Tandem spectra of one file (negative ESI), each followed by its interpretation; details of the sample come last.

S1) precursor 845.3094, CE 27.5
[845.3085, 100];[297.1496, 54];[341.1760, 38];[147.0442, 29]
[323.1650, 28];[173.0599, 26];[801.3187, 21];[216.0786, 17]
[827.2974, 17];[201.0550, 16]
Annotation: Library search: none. No confident formula. Losses from the precursor: H2O to 827.2974, CO2 to 801.3187.

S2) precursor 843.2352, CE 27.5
[159.0443, 100] C10H7O2-;[353.1032, 67] C20H17O6-;[843.2349, 60] C40H43O20- precursor;[327.1237, 59] C19H19O5-
[297.0766, 55] C17H13O5-;[173.0600, 39] C11H9O2-;[312.1003, 38] C18H16O5-•;[397.0927, 37] C21H17O8-
[371.1134, 33] C20H19O7-;[825.2264, 32] C40H41O19-
Annotation: Best ion formula, uncertain: C40H43O20-.

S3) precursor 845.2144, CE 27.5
[300.0274, 100] C15H8O7-•;[271.0247, 61];[255.0297, 31];[343.0821, 17] C18H15O7-
[301.0334, 16];[147.0442, 14] C9H7O2-;[243.0298, 12] C13H7O5-;[723.1785, 11] C32H35O19-
[344.0860, 8];[151.0028, 8]
Annotation: Tentatively CC1OC(OCC2OC(Oc3c(-c4ccc(O)c(O)c4)oc4cc(O)cc(O)c4c3=O)C(OC3OCC(O)(COC(=O)c4ccccc4)C3O)C(O)C2O)C(O)C(O)C1O or a related isomer (C39H42O21, [M-H]-).
Chance of each structure for C39H42O21 [M-H]-: 0.65 CC1OC(OCC2OC(Oc3c(-c4ccc(O)c(O)c4)oc4cc(O)cc(O)c4c3=O)C(OC3OCC(O)(COC(=O)c4ccccc4)C3O)C(O)C2O)C(O)C(O)C1O; 0.35 none of these

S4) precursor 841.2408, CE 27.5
[841.2406, 100] C37H45O22- precursor;[159.0443, 89] C10H7O2-;[327.1237, 54] C19H19O5-;[823.2313, 49] C37H43O21-
[353.1031, 49] C20H17O6-;[297.0769, 47] C17H13O5-;[312.1002, 40] C18H16O5-•;[173.0595, 39]
[397.0923, 32] C21H17O8-;[423.0717, 29] C22H15O9-
Annotation: Best ion formula, uncertain: C37H45O22-.

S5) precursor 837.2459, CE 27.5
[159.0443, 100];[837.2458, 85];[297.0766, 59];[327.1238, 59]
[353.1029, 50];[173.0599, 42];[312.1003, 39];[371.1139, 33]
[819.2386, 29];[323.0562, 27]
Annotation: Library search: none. No confident formula.

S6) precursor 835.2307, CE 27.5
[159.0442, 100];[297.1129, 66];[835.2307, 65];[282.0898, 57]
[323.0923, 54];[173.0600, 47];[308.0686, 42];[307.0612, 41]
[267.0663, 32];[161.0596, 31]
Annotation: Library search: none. No confident formula.

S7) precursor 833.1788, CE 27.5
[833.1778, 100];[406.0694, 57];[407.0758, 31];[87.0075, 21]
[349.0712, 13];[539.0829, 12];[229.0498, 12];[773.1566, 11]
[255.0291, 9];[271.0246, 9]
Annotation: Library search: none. No confident formula. Losses from the precursor: C2H4O2 to 773.1566.

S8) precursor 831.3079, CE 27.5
[353.1031, 100] C20H17O6-;[831.3094, 90] C41H51O18- precursor;[338.0792, 55] C19H14O6-•;[531.0933, 45]
[323.0560, 43] C18H11O6-;[337.0717, 40] C19H13O6-;[277.0511, 40] C17H9O4-;[787.3182, 39] C40H51O16-
[397.0922, 20] C21H17O8-;[295.0607, 20] C17H11O5-
Annotation: Ion C41H51O18-, likely [M-H]- of C41H52O18; structure open.

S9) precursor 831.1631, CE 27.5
[448.0793, 100] C24H16O9-•;[743.1816, 79] C35H35O18-;[813.1515, 70] C37H33O21-;[787.1707, 56] C36H35O20-
[831.1622, 47] C37H35O22- precursor;[281.0455, 34] C16H9O5-;[255.0663, 34] C15H11O4-;[449.0850, 31]
[299.0565, 23] C16H11O6-;[431.0757, 22] C24H15O8-
Annotation: Best ion formula, uncertain: C37H35O22-.

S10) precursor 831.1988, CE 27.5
[159.0443, 100] C10H7O2-;[831.1974, 67] C38H39O21- precursor;[323.0923, 62] C19H15O5-;[297.1130, 61] C18H17O4-
[282.0898, 53] C17H14O4-•;[173.0600, 46] C11H9O2-;[307.0612, 39] C18H11O5-;[308.0687, 38] C18H12O5-•
[267.0663, 32] C16H11O4-;[367.0817, 30] C20H15O7-
Annotation: Best ion formula, uncertain: C38H39O21-.

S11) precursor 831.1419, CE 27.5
[531.0933, 100] C28H19O11-;[189.0186, 46];[161.0236, 30] C9H5O3-;[255.0509, 29] C11H11O7-
[575.0815, 16] C29H19O13-;[123.0441, 15] C7H7O2-;[353.1030, 14] C20H17O6-;[343.0822, 14] C18H15O7-
[532.0965, 13];[342.0756, 13] C18H14O7-•
Annotation: Best ion formula, uncertain: C40H31O20-.

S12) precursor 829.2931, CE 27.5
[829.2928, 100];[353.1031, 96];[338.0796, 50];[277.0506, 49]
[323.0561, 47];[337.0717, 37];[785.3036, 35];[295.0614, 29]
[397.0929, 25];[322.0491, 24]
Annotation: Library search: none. No confident formula. Losses from the precursor: CO2 to 785.3036.

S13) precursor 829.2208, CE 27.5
[284.0328, 100] C15H8O6-•;[255.0298, 78];[227.0347, 43] C13H7O4-;[829.2147, 36] C39H41O20- precursor
[707.1825, 34] C32H35O18-;[285.0396, 31] C15H9O6-;[256.0349, 9];[708.1861, 6]
[121.0285, 5];[151.0029, 5]
Annotation: Best ion formula, uncertain: C39H41O20-.

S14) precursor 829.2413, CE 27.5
[829.2408, 100] C36H45O22- precursor;[159.0443, 29] C10H7O2-;[327.0870, 29] C18H15O6-;[271.0612, 28] C15H11O5-
[286.0846, 22] C16H14O5-•;[301.1080, 22] C17H17O5-;[225.0555, 18] C14H9O3-;[253.0506, 17] C15H9O4-
[87.0076, 17];[297.0768, 12] C17H13O5-
Annotation: Best ion formula, uncertain: C36H45O22-.

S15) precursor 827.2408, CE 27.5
[193.0500, 100] C10H9O4-;[134.0364, 98] C8H6O2-•;[589.1926, 59] C29H33O13-;[175.0393, 51] C10H7O3-
[271.0976, 48] C16H15O4-;[135.0444, 36] C8H7O2-;[607.2036, 32] C29H35O14-;[160.0157, 30]
[149.0599, 27] C9H9O2-;[109.0284, 21]
Annotation: Best ion formula, uncertain: C40H43O19-.
